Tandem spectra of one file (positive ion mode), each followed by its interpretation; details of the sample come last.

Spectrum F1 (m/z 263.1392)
115.0391(2) C5H7O3+
116.0707(3) C5H10NO2+
120.0809(4)
130.0653(4) C9H8N+
130.0864(5) C6H12NO2+
132.0808(5) C9H10N+
133.0841(1)
146.0602(1) C9H8NO+
146.0967(1) C10H12N+
159.0921(1) C10H11N2+
166.0865(9) C9H12NO2+ (loss of C5H7NO)
169.0861(1) C9H13O3+ (loss of C5H6N2)
175.0867(3) C10H11N2O+ (loss of C4H8O2)
181.1337(1) C10H17N2O+ (loss of C4H2O2)
187.0867(1) C11H11N2O+ (loss of C3H8O2)
188.0708(14) C11H10NO2+ (loss of C3H9NO)
189.0741(5)
192.1021(3) C11H14NO2+ (loss of C3H5NO)
203.0816(10) C11H11N2O2+ (loss of C3H8O)
204.0850(1)
205.0973(7) C11H13N2O2+ (loss of C3H6O)
206.1010(2)
214.1315(1)
216.1134(6)
217.1177(3)
217.1338(6) C13H17N2O+ (loss of CH2O2)
218.1212(2)
218.1376(1)
227.1391(2)
228.1021(1) C14H14NO2+ (loss of H2O + NH3)
236.0557(3)
244.1081(2)
245.0924(15)
246.0957(1)
246.1132(1) C14H16NO3+ (loss of NH3)
263.1393(100) precursor
Assignment: Best ion formula, uncertain: C14H19N2O3+. Possibly formed in the source. Confidence 0.84. It comes off at 106 s.

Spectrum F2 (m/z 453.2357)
102.0551(1)
110.0714(2)
116.0708(1)
120.0808(1)
129.1023(4)
130.0863(1)
153.1388(86) C9H17N2+
154.1420(4)
156.0769(1)
181.1337(79) C10H17N2O+
182.1370(5)
187.1078(1)
209.1286(100) C11H17N2O2+
210.1322(6)
227.1392(14) C11H19N2O3+
229.1549(1)
245.1133(1)
257.1134(33) C11H17N2O5+
258.1172(3)
356.1821(1)
453.2365(2) precursor
Assignment: C21H33N4O7+; most likely C21H32N4O7 as [M+H]+. No structure assigned. Confidence 0.86. It comes off at 113 s.

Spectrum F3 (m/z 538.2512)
102.0550(5) C4H8NO2+
110.0714(7) C5H8N3+
112.0758(5) C6H10NO+
116.0707(6) C5H10NO2+
120.0809(7)
127.0867(6) C6H11N2O+
129.1024(16) C6H13N2O+
130.0502(6) C5H8NO3+
132.1021(5) C6H14NO2+
136.0758(8) C8H10NO+
147.0765(4) C5H11N2O3+
148.0607(6) C5H10NO4+
152.0709(4)
156.0771(4) C6H10N3O2+
166.0977(17) C8H12N3O+
182.0925(5) C8H12N3O2+
192.0770(4)
197.1287(4)
229.1185(4) C10H17N2O4+
229.1548(12) C11H21N2O3+
235.1078(4)
263.1391(4)
357.1562(100)
358.1592(10)
359.1729(4)
376.1985(45) C18H26N5O4+
377.2013(6)
400.1979(4)
418.2089(34)
419.2113(6)
454.2108(4)
455.2392(5) C22H35N2O8+ (loss of C2HN3O)
484.2203(8) C24H30N5O6+ (loss of 3 H2O)
502.2303(30) C24H32N5O7+ (loss of 2 H2O)
503.2332(5)
520.2405(4)
Assignment: Best ion formula, uncertain: C24H36N5O9+. Another ion of the same compound would help confirm this. Confidence 0.67. It comes off at 110 s.

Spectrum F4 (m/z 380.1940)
102.0549(1)
110.0713(9) C5H8N3+
116.0705(2)
120.0809(3)
122.0600(1)
129.1023(4) C6H13N2O+
130.0863(2)
132.1017(1)
136.0756(2)
150.0582(1)
156.0268(1)
156.0768(2)
166.0612(3)
175.1193(1)
176.0820(4) C9H10N3O+
177.1024(4) C10H13N2O+
200.0918(1)
203.0592(1)
204.0770(3)
205.0970(1)
221.1035(52) C10H13N4O2+
222.1075(3)
249.0984(100) C11H13N4O3+
250.1024(6)
267.1088(9) C11H15N4O4+
269.1609(4)
362.1831(4) C17H24N5O4+ (loss of H2O)
380.1936(34) precursor
Assignment: C17H26N5O5+; most likely C17H25N5O5 as [M+H]+. No structure assigned. Class: Polypeptides. Confidence 0.87. It comes off at 101 s.

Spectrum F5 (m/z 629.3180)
110.0713(9) C5H8N3+
129.1023(48) C6H13N2O+
130.0499(10) C5H8NO3+
143.0816(6) C6H11N2O2+
148.0605(8) C5H10NO4+
171.0769(17) C7H11N2O3+
197.1648(8) C11H21N2O+
215.1393(22) C10H19N2O3+
222.1240(23) C11H16N3O2+
240.1346(56) C11H18N3O3+
241.0820(14) C10H13N2O5+
241.1553(6) C12H21N2O3+
243.1344(45) C11H19N2O4+
259.0926(45) C10H15N2O6+
277.1033(9) C10H17N2O7+
284.1610(7) C13H22N3O4+
317.1459(36) C12H21N4O6+
323.1716(10)
325.2234(8)
335.2082(73) C17H27N4O3+
336.2115(9)
351.1667(52) C16H23N4O5+
352.1703(9)
353.2188(70) C17H29N4O4+
354.2212(9)
369.1778(7) C16H25N4O6+
390.1875(9) C16H28N3O8+
436.2569(7) C21H34N5O5+
454.2658(10)
464.2515(22) C22H34N5O6+
482.2616(52)
483.2656(16)
565.3083(7)
586.2972(9)
611.3076(6)
629.3162(100) precursor
Assignment: C27H45N6O11+; most likely C27H44N6O11 as [M+H]+. No structure assigned. Confidence 0.83. It comes off at 104 s.

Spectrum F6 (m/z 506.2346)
110.0714(7) C5H8N3+
112.0758(80) C6H10NO+
116.0708(10) C5H10NO2+
120.0809(7)
129.1024(21) C6H13N2O+
195.1132(10) C10H15N2O2+
198.0766(9) C9H12NO4+
199.1078(11) C9H15N2O3+
211.1442(6) C11H19N2O2+
213.1235(11) C10H17N2O3+
214.1078(6) C10H16NO4+
223.1080(16) C11H15N2O3+
224.0920(19) C11H14NO4+
227.1030(36) C10H15N2O4+
229.1186(22) C10H17N2O4+
232.1186(14) C10H18NO5+
241.1185(48) C11H17N2O4+
247.1292(9) C10H19N2O5+
251.1031(27) C12H15N2O4+
269.1135(100) C12H17N2O5+
270.1178(7)
310.1765(9) C15H24N3O4+
317.1136(9)
325.1397(38) C15H21N2O6+
344.1820(46) C15H26N3O6+
353.1347(30)
368.1810(9) C17H26N3O6+
386.1925(100) C17H28N3O7+
387.1956(8)
407.2295(9) C19H35O9+ (loss of C2HN3O2)
422.1924(39) C20H28N3O7+ (loss of CH8O4)
423.1952(6)
434.1934(10) C21H28N3O7+ (loss of H8O4)
452.2032(22) C21H30N3O8+ (loss of 3 H2O)
470.2139(49) C21H32N3O9+ (loss of 2 H2O)
471.2185(8)
Assignment: C21H36N3O11+; most likely C21H35N3O11 as [M+H]+. No structure assigned. Confidence 0.85. It comes off at 114 s.

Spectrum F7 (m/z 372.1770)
102.0551(30) C4H8NO2+
110.0714(2)
112.0758(1)
116.0707(3)
129.0659(4) C5H9N2O2+
129.1023(4)
130.0500(31) C5H8NO3+
131.0533(1)
132.1019(1)
136.0758(1)
141.0659(5) C6H9N2O2+
147.1129(1)
148.0605(100) C5H10NO4+
149.0639(3)
155.0820(1)
169.1337(1)
173.0925(1)
184.0605(1)
197.0920(1)
197.1286(78) C10H17N2O2+
198.1321(4)
199.1444(3)
215.1391(4)
223.1443(1)
225.1236(11) C11H17N2O3+
226.1269(1)
229.1548(1)
241.1544(3)
256.0819(1)
259.1654(2)
261.1448(3)
310.1187(1)
355.1870(1)
Assignment: C16H26N3O7+; most likely C16H25N3O7 as [M+H]+. No structure assigned. Class: Polypeptides. Confidence 0.89. It comes off at 113 s.
Possible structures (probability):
  CC(C)CC(NC(=O)C1CCC(=O)N1)C(=O)NC(CCC(=O)O)C(=O)O as [M+H]+ (in silico) 0.15
  Glu-Leu-Glu, CC(C)CC(NC(=O)C(N)CCC(=O)O)C(=O)NC(CCC(=O)O)C(=O)O as [M+H-H2O]+ 0.10
  something else 0.75

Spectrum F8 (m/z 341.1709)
110.0713(9)
111.0440(4) C6H7O2+
112.0757(4) C6H10NO+
112.0869(3)
113.9637(4)
116.0706(7) C5H10NO2+
120.0809(10)
127.0390(4) C6H7O3+
129.1024(9) C6H13N2O+
130.0861(4) C6H12NO2+
136.0758(6) C8H10NO+
156.0768(4)
165.0000(23)
166.0862(4) C9H12NO2+
167.1178(4) C9H15N2O+
178.0864(13) C10H12NO2+
192.9945(5)
196.0969(19) C10H14NO3+
207.1489(8) C12H19N2O+
208.0970(8) C11H14NO3+
213.1234(4) C10H17N2O3+
216.0107(6)
224.0552(4) C10H10NO5+
224.0920(22) C11H14NO4+
225.1234(5) C11H17N2O3+
238.1071(4) C12H16NO4+
242.0812(4) C14H12NO3+ (loss of C2H13NO3)
271.1289(4) C12H19N2O5+ (loss of C4H6O)
293.1498(6) C15H21N2O4+ (loss of CH4O2)
295.1653(4) C15H23N2O4+ (loss of CH2O2)
313.9777(4)
319.0604(6)
322.1754(6)
323.1602(8) C16H23N2O5+ (loss of H2O)
323.1788(3)
341.1709(100) precursor
Assignment: C16H25N2O6+; most likely C16H24N2O6 as [M+H]+. No structure assigned. Confidence 0.77. It comes off at 109 s.

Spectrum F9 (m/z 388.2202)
102.0552(2)
110.0714(1)
112.0870(6) C5H10N3+
115.0869(1)
116.0708(2)
120.0810(1)
129.0659(2)
129.1024(3)
130.0499(2)
132.1020(5) C6H14NO2+
140.0820(4)
148.0606(5) C5H10NO4+
156.0769(1)
175.1191(8) C6H15N4O2+
197.0922(4) C9H13N2O3+
197.1287(3)
212.1030(1)
215.1028(2)
222.0876(4)
225.1241(1)
229.1551(1)
240.0981(7) C10H14N3O4+
245.1500(1)
254.0676(1)
257.1247(11) C10H17N4O4+
271.1767(4) C12H23N4O3+
275.1353(100) C10H19N4O5+
276.1392(7)
288.2033(20) C12H26N5O3+
289.2069(1)
323.9806(3)
329.1713(3)
388.2195(95) precursor
Assignment: Best ion formula, uncertain: C16H30N5O6+. A better scan would help confirm this. Confidence 0.52. It comes off at 113 s.

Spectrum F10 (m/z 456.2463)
110.0713(3)
116.0708(2)
120.0808(13)
127.0867(100) C6H11N2O+
128.0899(4)
129.1024(4)
130.0499(2)
143.0816(2)
144.0809(3)
148.0605(6) C5H10NO4+
155.0816(72) C7H11N2O2+
156.0852(3)
162.0915(35) C10H12NO+
171.0765(11) C7H11N2O3+
175.1191(2)
211.1077(2)
215.1391(3)
229.1549(18) C11H21N2O3+
230.1586(3)
250.1190(2)
268.1294(9) C12H18N3O4+
273.1236(2)
291.1339(2)
295.1291(15) C14H19N2O5+
302.1713(35) C13H24N3O5+
303.1751(3)
319.1289(3)
325.1510(7) C14H21N4O5+
337.1396(26) C16H21N2O6+
373.1398(11)
373.1754(5)
399.2244(10) C18H31N4O6+ (loss of C2H3NO)
410.2406(3)
413.2875(3)
438.2351(5) C20H32N5O6+ (loss of H2O)
456.2462(13) precursor
Assignment: C20H34N5O7+; most likely C20H33N5O7 as [M+H]+. No structure assigned. A better scan would help confirm this. Confidence 0.86. It comes off at 113 s.

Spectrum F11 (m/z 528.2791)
102.0550(1)
110.0714(2) C5H8N3+
112.0758(2) C6H10NO+
112.0868(2)
115.0867(3) C5H11N2O+
116.0708(2) C5H10NO2+
127.0866(1)
129.1023(6) C6H13N2O+
130.0500(1)
132.0656(2)
136.0758(1)
152.1435(1)
173.1285(1)
175.1191(2) C6H15N4O2+
197.1288(1)
201.1235(7) C9H17N2O3+
202.1270(1)
213.0876(1)
218.1390(1)
229.1185(2) C10H17N2O4+
229.1550(10) C11H21N2O3+
241.0823(4) C10H13N2O5+
269.1250(1)
271.1768(6) C12H23N4O3+
288.2029(2) C12H26N5O3+
298.1402(1)
312.1564(2) C14H22N3O5+
368.2305(1)
380.1568(5) C16H22N5O6+
397.1829(3) C16H25N6O6+
415.1941(45) C16H27N6O7+
416.1971(5)
468.2454(1)
469.2304(1)
493.2414(1)
528.2781(100) precursor
Assignment: C22H38N7O8+; most likely C22H37N7O8 as [M+H]+. No structure assigned. Confidence 0.76. It comes off at 112 s.

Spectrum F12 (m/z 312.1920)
116.0707(24) C5H10NO2+
169.1337(100) C9H17N2O+
170.1370(5)
197.1286(56) C10H17N2O2+
198.1321(3)
215.1393(3)
295.1292(1)
312.1921(2) precursor
Assignment: Tentatively Pro-Val-Pro, CC(C)C(NC(=O)C1CCCN1)C(=O)N1CCCC1C(=O)O or a related isomer (C15H25N3O4, [M+H]+). Confidence 0.52. It comes off at 111 s.
Possible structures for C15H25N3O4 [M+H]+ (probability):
  Pro-Val-Pro, CC(C)C(NC(=O)C1CCCN1)C(=O)N1CCCC1C(=O)O 0.30
  Val-pro-pro, CC(C)C(N)C(=O)N1CCCC1C(=O)N1CCCC1C(=O)O 0.11
  something else 0.59

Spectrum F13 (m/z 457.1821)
120.0809(39)
121.0842(2)
127.0867(10) C6H11N2O+
129.1022(3)
130.0500(2)
134.0965(4) C9H12N+
144.0809(8) C10H10N+
148.0605(16) C5H10NO4+
155.0816(7) C7H11N2O2+
162.0915(100) C10H12NO+
163.0948(6)
190.0711(4)
198.0914(3)
215.1393(2)
226.0712(2)
228.1021(2)
229.1549(31) C11H21N2O3+
230.1585(2)
246.1124(3)
264.1233(2)
273.1237(5) C15H17N2O3+
277.1188(2)
291.1342(6) C15H19N2O4+
295.1291(34) C14H19N2O5+
296.1327(4)
301.1186(2)
302.1712(3)
319.1292(8) C16H19N2O5+
337.1397(64) C16H21N2O6+
338.1432(8)
373.1398(27) C19H21N2O6+ (loss of CH8O4)
373.1747(4)
374.1431(5)
385.1396(2)
403.1505(4) C20H23N2O7+ (loss of 3 H2O)
421.1609(4)
Assignment: C20H29N2O10+; most likely C20H28N2O10 as [M+H]+. No structure assigned. Confidence 0.72. It comes off at 109 s.

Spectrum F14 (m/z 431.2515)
110.0714(6) C5H8N3+
110.0966(15) C7H12N+
116.0708(7) C5H10NO2+
120.0809(6)
127.0867(8) C6H11N2O+
129.1024(50) C6H13N2O+
130.0865(6) C6H12NO2+
132.1021(5) C6H14NO2+
136.0760(6) C8H10NO+
155.0818(9) C7H11N2O2+
155.1181(43) C8H15N2O+
169.0974(5) C8H13N2O2+
183.1132(5) C9H15N2O2+
187.1079(13) C8H15N2O3+
195.1129(20) C10H15N2O2+
199.1083(5) C9H15N2O3+
212.1396(67) C10H18N3O2+
213.1236(5) C10H17N2O3+
215.1394(5) C10H19N2O3+
221.1288(56) C12H17N2O2+
222.1326(6)
225.1601(9) C12H21N2O2+
229.1553(10) C11H21N2O3+
230.1499(15) C10H20N3O3+
238.1550(6) C12H20N3O2+
239.1393(100) C12H19N2O3+
240.1436(7)
256.1658(23) C12H22N3O3+
260.1978(7) C12H26N3O3+
274.1765(35) C12H24N3O4+
286.1769(6) C13H24N3O4+
286.2126(18) C14H28N3O3+
343.2345(24) C16H31N4O4+ (loss of C3H4O3)
369.2507(5) C18H33N4O4+ (loss of CH2O3)
387.2606(60) C18H35N4O5+ (loss of CO2)
388.2638(10)
Assignment: Best ion formula, uncertain: C19H35N4O7+. A better scan would help confirm this. Confidence 0.56. It comes off at 107 s.

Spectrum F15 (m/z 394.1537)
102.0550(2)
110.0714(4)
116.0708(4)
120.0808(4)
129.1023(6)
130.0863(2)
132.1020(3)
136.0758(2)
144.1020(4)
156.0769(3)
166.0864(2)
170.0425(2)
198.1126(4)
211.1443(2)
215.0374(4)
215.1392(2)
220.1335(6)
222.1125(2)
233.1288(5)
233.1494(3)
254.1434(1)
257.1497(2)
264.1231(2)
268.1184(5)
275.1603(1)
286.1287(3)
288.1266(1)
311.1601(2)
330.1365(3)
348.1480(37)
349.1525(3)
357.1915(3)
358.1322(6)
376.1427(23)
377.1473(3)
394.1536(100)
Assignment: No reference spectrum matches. Formula: undetermined. Neutral losses: H2O to 376.1427, 2 H2O to 358.1322, CH2O2 to 348.1480. By mass alone: 156.0769 C6H10N3O2+, 144.1020 C7H14NO2+, 136.0758 C8H10NO+, 132.1020 C6H14NO2+, 130.0863 C6H12NO2+, 129.1023 C6H13N2O+, 116.0708 C5H10NO2+, 110.0714 C5H8N3+. It comes off at 110 s.

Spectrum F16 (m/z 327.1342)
103.0391(2)
107.0492(13) C7H7O+
110.0715(1)
116.0708(1)
118.0865(1)
119.0493(2)
120.0810(2)
129.1023(1)
136.0759(100) C8H10NO+
137.0791(5)
147.0441(2)
153.1388(3)
164.0708(4) C9H10NO2+
181.0974(3)
181.1337(2)
183.1493(1)
193.0974(3)
209.0924(2)
209.1284(3)
221.0924(21) C11H13N2O3+
222.0960(1)
229.1550(3)
254.1178(7) C16H16NO2+ (loss of C2H3NO2)
280.1185(1)
282.1129(1)
299.1393(20) C17H19N2O3+ (loss of CO)
300.1426(2)
327.1344(26) precursor
Assignment: Tentatively O=C1NC(Cc2ccc(O)cc2)C(=O)NC1Cc1ccc(O)cc1 or a related isomer (C18H18N2O4, [M+H]+). Confidence 0.68. It comes off at 106 s.
Possible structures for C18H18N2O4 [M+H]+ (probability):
  O=C1NC(Cc2ccc(O)cc2)C(=O)NC1Cc1ccc(O)cc1 0.68
  something else 0.32

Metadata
Organism or sample type: Lysinibacillus sp. YR326
Acquired on: Q Exactive
Strain: Lysinibacillus sp. YR326
Material: culture supernatant
Medium: R2A
Method: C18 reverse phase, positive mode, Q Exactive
Extract: methanol-water (1:1)
Dataset: Populus trees 153 microbial isolates
Keywords: Populus tree, Plant-microbiome
